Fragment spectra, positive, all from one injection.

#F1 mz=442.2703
72.083(74) | 107.050(110) | 205.133(244) = C12H17N2O+ | 206.117(999) = C12H16NO2+ | 207.119(141) | 276.205(111) = C16H26N3O+ | 277.189(92) = C16H25N2O2+ | 294.218(70) = C21H28N+ | 425.244(72) | 442.271(205) = C25H36N3O4+ precursor
ID: Likely formula C25H35N3O4 ([M+H]+, ion C25H36N3O4+). Class: Phenols. Eluted at 3.1 min.
Possible structures for C25H35N3O4 [M+H]+ (probability): NCCCCN(CCCNC(=O)CCc1ccc(O)cc1)C(=O)CCc1ccc(O)cc1 (in silico): 11%; O=C(CCc1ccc(O)cc1)NCCCCNCCCNC(=O)CCc1ccc(O)cc1 (in silico): 5%; none of these: 84%

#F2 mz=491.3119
128.069(294) = C6H10NO2+ | 128.106(210) = C7H14NO+ | 130.086(294) = C6H12NO2+ | 183.184(256) = C11H23N2+ | 255.169(631) = C13H23N2O3+ | 327.195(344) = C21H27O3+ | 405.235(334) = C22H33N2O5+ | 473.300(999) = C27H41N2O5+ | 474.301(455) | 491.310(211) = C27H43N2O6+ precursor
ID: Tentative composition C27H43N2O6+. A better scan would help confirm this. Eluted at 4.9 min.

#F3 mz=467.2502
130.086(58) = C6H12NO2+ | 191.116(51) = C11H15N2O+ | 252.168(39) = C13H22N3O2+ | 318.216(114) = C18H28N3O2+ | 362.208(247) | 363.211(48) | 380.218(89) | 423.256(54) = C21H35N4O5+ | 425.239(107) | 467.250(999) = C22H35N4O7+ precursor
ID: Tentative composition C22H35N4O7+. Eluted at 2.6 min.
Possible structures for C22H34N4O7 [M+H]+ (probability): CC(=O)NC(CCCCN=c1ccn(CCCCC(NC(C)=O)C(=O)O)c(C)c1O)C(=O)O: 23%; none of these: 77%

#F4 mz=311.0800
92.049(147) = C6H6N+ | 108.044(386) = C6H6NO+ | 154.060(109) = C6H8N3O2+ | 156.010(408) = C6H6NO2S+ | 156.076(999) = C6H10N3O2+ | 157.078(75) | 173.058(80) | 218.022(98) = C6H8N3O4S+ | 245.102(141) = C12H13N4O2+ | 311.080(176) = C12H15N4O4S+ precursor
ID: [M+H]+ of C12H14N4O4S, probably Sulfadimethoxine, COc1cc(NS(=O)(=O)c2ccc(N)cc2)nc(OC)n1. Class: Benzene and substituted derivatives. Eluted at 3.9 min.
Possible structures for C12H14N4O4S [M+H]+ (probability): Sulfadimethoxine, COc1cc(NS(=O)(=O)c2ccc(N)cc2)nc(OC)n1: 79%; sulphamoprine, COc1cc(OC)nc(NS(=O)(=O)c2ccc(N)cc2)n1: 9%; Sulfadoxine, COc1ncnc(NS(=O)(=O)c2ccc(N)cc2)c1OC: 5%; none of these: 7%

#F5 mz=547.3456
427.274(12) | 489.340(122) = C26H49O8+ | 490.340(23) | 547.345(999) = C26H52NaO10+ precursor
ID: Likely formula C26H52O10 ([M+Na]+, ion C26H52NaO10+). A better scan would help confirm this. Eluted at 6.7 min.
Possible structures for C26H52O10 [M+Na]+ (probability): CCCCCCCCCCOCCOCCOCCOCCOCCOCCOCCOCC(=O)O: 33%; none of these: 67%

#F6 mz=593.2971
164.070(115) = C9H10NO2+ | 166.085(127) = C9H12NO2+ | 287.138(149) = C16H19N2O3+ | 307.164(89) = C16H23N2O4+ | 311.139(399) = C21H17N3+• | 312.143(186) | 313.152(106) = C18H21N2O3+ | 452.217(999) | 453.220(286) | 593.292(105) = C32H41N4O7+ precursor
ID: Likely formula C32H40N4O7 ([M+H]+, ion C32H41N4O7+). Class: Tetrapyrroles and derivatives. Eluted at 3.6 min.

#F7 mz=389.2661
133.100(262) = C10H13+ | 135.116(162) = C10H15+ | 145.101(155) = C11H13+ | 147.116(168) = C11H15+ | 159.116(546) = C12H15+ | 161.132(171) = C12H17+ | 337.250(211) | 355.261(999) | 356.266(149) | 373.273(163)
ID: Ion formula C24H37O4+; adduct and structure open. Class: Steroids and steroid derivatives. Eluted at 5.0 min.

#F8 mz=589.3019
346.189(245) = C22H24N3O+ | 348.206(369) = C22H26N3O+ | 392.194(149) = C23H26N3O3+ | 407.219(103) | 421.232(225) | 447.213(105) = C28H31O5+ | 464.217(999) | 465.223(901) = C28H33O6+ | 466.231(506) = C26H32N3O5+ | 589.300(306) = C33H41N4O6+ precursor
ID: Likely formula C33H40N4O6 ([M+H]+, ion C33H41N4O6+). Class: Tetrapyrroles and derivatives. Eluted at 4.6 min.
Possible structures for C33H40N4O6 [M+H]+ (probability): CC=C1C(=CC2=NC(=Cc3[nH]c(CC4NC(=O)C(CC)=C4C)c(C)c3CCC(=O)O)C(CCC(=O)O)=C2C)NC(=O)C1C (in silico): 13%; none of these: 87%

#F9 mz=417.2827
107.085(14) = C8H11+ | 119.084(236) = C9H11+ | 120.085(23) | 135.078(38) | 136.082(18) | 296.877(8) | 417.282(999) = C20H42NaO7+ precursor
ID: Tentative composition C20H42NaO7+. Another ion of the same compound would help confirm this. Eluted at 5.8 min.

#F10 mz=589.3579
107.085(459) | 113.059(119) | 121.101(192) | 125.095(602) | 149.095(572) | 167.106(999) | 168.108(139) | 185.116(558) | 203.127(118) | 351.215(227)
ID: Fragments with one fitting formula: 121.101 C9H13+, 107.085 C8H11+. Formula: undetermined. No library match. Eluted at 6.0 min.

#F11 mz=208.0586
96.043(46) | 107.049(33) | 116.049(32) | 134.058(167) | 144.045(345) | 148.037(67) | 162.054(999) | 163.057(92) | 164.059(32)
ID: Losses from the precursor: CH2O2 to 162.054, C2H2O3 to 134.058. Formula: undetermined. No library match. Eluted at 1.8 min.

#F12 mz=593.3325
124.076(50) | 180.100(999) = C10H14NO2+ | 181.104(50) | 219.174(40) = C15H23O+ | 303.169(467) = C17H23N2O3+ | 304.170(102) | 305.177(47) | 422.347(62) | 457.257(55) | 565.310(71)
ID: Tentatively Urobilinogen, CCC1=C(C)C(Cc2[nH]c(Cc3[nH]c(CC4NC(=O)C(C)=C4CC)c(C)c3CCC(=O)O)c(CCC(=O)O)c2C)NC1=O (C33H44N4O6, [M+H]+). Class: Tetrapyrroles and derivatives. Eluted at 5.4 min.
Possible structures for C33H44N4O6 [M+H]+ (probability): Urobilinogen, CCC1=C(C)C(Cc2[nH]c(Cc3[nH]c(CC4NC(=O)C(C)=C4CC)c(C)c3CCC(=O)O)c(CCC(=O)O)c2C)NC1=O: 62%; CCC1=C(C)C(Cc2[nH]c(Cc3[nH]c(CC4NC(=O)C(CC)=C4C)c(C)c3CCC(=O)O)c(CCC(=O)O)c2C)NC1=O: 6%; none of these: 32%

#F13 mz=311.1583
84.080(72) = C5H10N+ | 101.060(70) | 124.039(64) = C6H6NO2+ | 193.097(338) = C10H13N2O2+ | 209.125(134) | 211.106(195) = C10H15N2O3+ | 212.110(58) | 293.150(107) | 309.179(316) | 311.158(999) = C15H23N2O5+ precursor
ID: Tentative composition C15H23N2O5+. Eluted at 2.7 min.

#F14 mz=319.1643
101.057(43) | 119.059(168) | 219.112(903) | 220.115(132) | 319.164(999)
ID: Formula candidates: C17H23N2O4+ 0.57. Assuming C17H23N2O4+: main product ions: 219.112 C12H15N2O2+, 119.059 C7H7N2+. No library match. Eluted at 2.6 min.

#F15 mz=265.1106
81.045(159) | 84.080(445) = C5H10N+ | 98.975(381) | 122.070(999) = C6H8N3+ | 144.047(586) = C6H10NOS+ | 150.053(209) = C6H6N4O+• | 152.059(151) | 165.101(148) = C9H13N2O+ | 179.046(143) | 197.054(185)
ID: Tentative composition C12H17N4OS+. Eluted at 0.2 min.

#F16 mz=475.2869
133.105(12) | 417.284(176) = C22H41O7+ | 418.293(43) | 419.282(18) | 475.288(999) = C22H44NaO9+ precursor
ID: Tentatively CCCCCCCCOCCOCCOCCOCCOCCOCCOCC(=O)O (C22H44O9, [M+Na]+). A better scan would help confirm this. Eluted at 5.9 min.
Possible structures for C22H44O9 [M+Na]+ (probability): CCCCCCCCOCCOCCOCCOCCOCCOCCOCC(=O)O: 57%; none of these: 43%

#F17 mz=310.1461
84.080(34) | 86.990(46) = C3H3OS+ | 100.022(253) = C4H6NS+ | 105.002(143) | 146.026(999) = C5H8NO2S+ | 147.027(91) | 148.021(43) = C8H6NS+ | 292.135(39) | 310.146(614) = C16H24NO3S+ precursor
ID: Likely formula C16H23NO3S ([M+H]+, ion C16H24NO3S+). Class: Carboxylic acids and derivatives. A better scan would help confirm this. Eluted at 2.4 min.
Possible structures for C16H23NO3S [M+H]+ (probability): CCC(C)(C)c1ccc(OCC2NC(C(=O)O)CS2)cc1: 13%; Cc1ccc(C(C)(C)C)c(OCC2NC(C(=O)O)CS2)c1: 3%; none of these: 84%

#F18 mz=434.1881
127.085(215) | 169.096(582) = C8H13N2O2+ | 201.068(412) | 235.055(143) | 257.196(150) = C12H25N4O2+ | 289.168(155) = C12H25N4O2S+ | 306.131(149) | 323.155(305) = C12H27N4O2S2+ | 392.178(158) | 434.187(999) = C17H32N5O4S2+ precursor
ID: Tentative composition C17H32N5O4S2+. Eluted at 0.4 min.

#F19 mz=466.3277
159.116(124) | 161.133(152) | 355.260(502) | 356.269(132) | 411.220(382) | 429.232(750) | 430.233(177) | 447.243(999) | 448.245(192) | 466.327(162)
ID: Fragments with one fitting formula: 159.116 C12H15+. Formula: undetermined. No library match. Eluted at 4.8 min.

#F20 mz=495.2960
112.111(103) = C7H14N+ | 129.139(65) = C7H17N2+ | 155.117(144) = C8H15N2O+ | 225.090(81) = C15H13O2+ | 421.212(124) | 452.253(82) = C26H34N3O4+ | 466.268(293) = C27H36N3O4+ | 467.273(111) | 478.270(136) = C28H36N3O4+ | 495.297(999) = C28H39N4O4+ precursor
ID: Likely formula C28H38N4O4 ([M+H]+, ion C28H39N4O4+). Class: Macrolactams. Eluted at 2.9 min.
Possible structures for C28H38N4O4 [M+H]+ (probability): O=C1CC2NCCCNCCCCN(CCCN1)C(=O)CCc1ccc(O)c(c1)Oc1ccc2cc1 (in silico): 17%; none of these: 83%

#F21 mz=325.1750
101.060(31) = C5H9O2+ | 125.071(38) | 126.054(44) = C6H8NO2+ | 163.090(21) | 207.112(192) = C11H15N2O2+ | 208.117(21) | 225.122(313) = C11H17N2O3+ | 226.126(46) | 307.166(62) | 325.174(999) = C16H25N2O5+ precursor
ID: Likely formula C16H24N2O5 ([M+H]+, ion C16H25N2O5+). A better scan would help confirm this. Eluted at 2.8 min.
Possible structures for C16H24N2O5 [M+H]+ (probability): Z-DAP(BOC)-OL, CC(C)(C)OC(=O)NCC(CO)NC(=O)OCc1ccccc1: 9%; CC(C)(C)OC(=O)NC(CO)CNC(=O)OCc1ccccc1: 6%; none of these: 85%

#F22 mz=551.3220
100.076(85) = C5H10NO+ | 116.069(74) = C5H10NO2+ | 120.078(63) | 146.079(150) = C6H12NO3+ | 191.070(95) = C11H11O3+ | 248.127(123) = C14H18NO3+ | 259.166(100) = C15H21N3O+• | 263.139(59) = C14H19N2O3+ | 287.159(118) = C13H23N2O5+ | 551.323(999) = C31H43N4O5+ precursor
ID: Tentative composition C31H43N4O5+. Eluted at 3.5 min.

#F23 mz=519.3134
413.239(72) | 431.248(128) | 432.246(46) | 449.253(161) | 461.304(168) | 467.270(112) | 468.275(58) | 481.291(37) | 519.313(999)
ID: Tentative composition C24H48NaO10+. A better scan would help confirm this. Eluted at 5.9 min.

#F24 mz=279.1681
86.097(63) | 103.054(111) = C8H7+ | 120.080(999) = C8H10N+ | 121.082(102) | 204.105(44) | 221.046(82) | 222.079(46) | 239.054(42)
ID: [M+H]+ of C15H22N2O3; a weak lead is H-Ile-Phe, CCC(C)C(N)C(=O)NC(Cc1ccccc1)C(=O)O or something close to it. A better scan would help confirm this. Eluted at 3.1 min.
Possible structures for C15H22N2O3 [M+H]+ (probability): H-Phe-Leu-OH, CC(C)CC(NC(=O)C(N)Cc1ccccc1)C(=O)O: 8%; H-Ile-Phe, CCC(C)C(N)C(=O)NC(Cc1ccccc1)C(=O)O: 3%; Phenylalanylisoleucine, CCC(C)C(NC(=O)C(N)Cc1ccccc1)C(=O)O: 3%; none of these: 86%

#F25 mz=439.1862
201.054(999) = C12H9O3+ | 202.056(125) | 256.060(532) = C14H10NO4+ | 257.062(124) | 291.065(98) = C18H11O4+ | 298.105(174) = C17H16NO4+ | 323.090(616) = C19H15O5+ | 324.095(150) | 422.162(183) | 439.185(226) = C24H27N2O6+ precursor
ID: Likely formula C24H26N2O6 ([M+H]+, ion C24H27N2O6+). Eluted at 3.3 min.

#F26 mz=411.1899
117.032(61) = C8H5O+ | 119.047(53) | 145.028(372) = C9H5O2+ | 146.031(51) | 147.043(469) = C9H7O2+ coumaroyl acylium | 177.054(999) = C10H9O3+ feruloyl acylium | 178.056(90) | 218.117(46) = C13H16NO2+ | 235.144(108) | 265.155(81)
ID: [M+H]+ of C23H26N2O5, probably COc1cc(C=CC(=O)NCCCCNC(=O)C=Cc2ccc(O)cc2)ccc1O. Class: Cinnamic acids and derivatives. Eluted at 4.0 min.
Possible structures for C23H26N2O5 [M+H]+ (probability): COc1cc(C=CC(=O)NCCCCNC(=O)C=Cc2ccc(O)cc2)ccc1O: 73%; Coumaroyl feruloylputrescine, COc1cc(C=CC(=O)N(CCCCN)C(=O)C=Cc2ccc(O)cc2)ccc1O: 4%; none of these: 23%

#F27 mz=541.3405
112.111(80) = C7H14N+ | 129.137(101) = C7H17N2+ | 151.074(111) = C9H11O2+ | 191.069(540) = C11H11O3+ | 248.127(201) = C14H18NO3+ | 303.170(79) = C17H23N2O3+ | 319.201(106) = C18H27N2O3+ | 362.244(94) | 377.255(187) = C25H33N2O+ | 541.339(999) = C30H45N4O5+ precursor
ID: Likely formula C30H44N4O5 ([M+H]+, ion C30H45N4O5+). Eluted at 2.9 min.

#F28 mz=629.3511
111.004(14) = C3H4NaO3+ | 225.109(105) = C10H18NaO4+ | 226.110(10) | 357.152(18) | 365.228(12) | 409.217(11) = C20H34NaO7+ | 427.230(258) | 428.235(57) | 559.273(20) | 629.350(999) = C30H54NaO12+ precursor
ID: Tentative composition C30H54NaO12+. Eluted at 6.0 min.

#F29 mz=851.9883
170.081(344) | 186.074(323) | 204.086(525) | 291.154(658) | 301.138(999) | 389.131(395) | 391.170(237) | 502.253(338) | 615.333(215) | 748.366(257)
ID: Formula: undetermined. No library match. Eluted at 2.8 min.

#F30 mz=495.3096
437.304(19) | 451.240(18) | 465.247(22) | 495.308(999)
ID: Tentative composition C29H44NaO5+. Another ion of the same compound would help confirm this. Eluted at 5.2 min.

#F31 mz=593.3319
343.164(949) = C19H23N2O4+ | 344.171(999) = C19H24N2O4+• | 345.175(216) | 466.234(43) | 467.239(36) | 468.248(235) | 469.255(187) = C28H37O6+ | 470.262(58) = C26H36N3O5+ | 591.317(69) | 593.332(339) = C33H45N4O6+ precursor
ID: Likely formula C33H44N4O6 ([M+H]+, ion C33H45N4O6+). Class: Tetrapyrroles and derivatives. Eluted at 4.1 min.
Possible structures for C33H44N4O6 [M+H]+ (probability): CCC1=C(C)C(=O)NC1CC1=NC(=Cc2[nH]c(CC3NC(=O)C(CC)C3C)c(C)c2CCC(=O)O)C(CCC(=O)O)=C1C (in silico): 12%; CCC=C(C)C(Cc1[nH]c(C=C2N=C(CC3NC(=O)C(C)=C3CC)C(C)=C2CCC(=O)O)c(CCC(=O)O)c1C)NC=O: 4%; none of these: 84%

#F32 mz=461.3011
84.081(202) = C5H10N+ | 130.086(224) = C6H12NO2+ | 208.097(155) = C14H12N2+• | 255.169(166) = C13H23N2O3+ | 274.143(801) = C16H20NO3+ | 275.145(174) | 337.174(999) = C17H25N2O5+ | 338.177(263) | 393.235(161) = C21H33N2O5+ | 405.237(148) = C22H33N2O5+
ID: Likely formula C26H40N2O5 ([M+H]+, ion C26H41N2O5+). Eluted at 5.0 min.

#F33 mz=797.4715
141.017(487) = C6H5O4+ | 159.027(189) = C6H7O5+ | 163.059(260) = C6H11O5+ | 203.178(367) = C15H23+ | 215.177(158) = C16H23+ | 221.189(168) = C15H25O+ | 423.360(999) = C30H47O+ | 424.365(413) | 441.372(807) = C30H49O2+ | 442.377(285)
ID: [M+H]+ of C42H68O14; a weak lead is Soyasaponin III, CC1(C)CC(O)C2(C)CCC3(C)C(=CCC4C5(C)CCC(OC6OC(C(=O)O)C(O)C(O)C6OC6OC(CO)C(O)C(O)C6O)C(C)(CO)C5CCC43C)C2C1 or something close to it. Class: Prenol lipids. Eluted at 5.4 min.
Possible structures for C42H68O14 [M+H]+ (probability): Soyasaponin III, CC1(C)CC(O)C2(C)CCC3(C)C(=CCC4C5(C)CCC(OC6OC(C(=O)O)C(O)C(O)C6OC6OC(CO)C(O)C(O)C6O)C(C)(CO)C5CCC43C)C2C1: 68%; CC1(C)CC2C3=CCC4C5(C)CCC(OC6OC(C(=O)O)C(O)C(O)C6OC6OC(CO)C(O)C(O)C6O)C(C)(CO)C5CCC4(C)C3(C)CCC2(C)CC1O: 7%; none of these: 25%

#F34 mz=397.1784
148.075(94) = C9H10NO+ | 176.106(135) = C11H14NO+ | 192.137(160) = C12H18NO+ | 216.137(159) = C14H18NO+ | 234.148(999) = C14H20NO2+ | 235.151(129)
ID: Tentative composition C19H29N2O5S+. Eluted at 3.7 min.

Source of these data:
Species: Mus musculus
Mass spectrometer: maXis
Preparation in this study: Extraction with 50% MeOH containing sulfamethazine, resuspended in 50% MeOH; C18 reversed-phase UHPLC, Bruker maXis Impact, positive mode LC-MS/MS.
Time: post-injection day 1
Genotype: TH-Cre
Treatment: control (no stimulation)
Material: fecal pellet
Method: C18 UHPLC maXis positive
Latitude and longitude as deposited: 34.15 N, 118.14 W
Extract: 50% methanol
Project: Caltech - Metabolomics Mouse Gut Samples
Keywords: mouse, fecal, cecum
Repository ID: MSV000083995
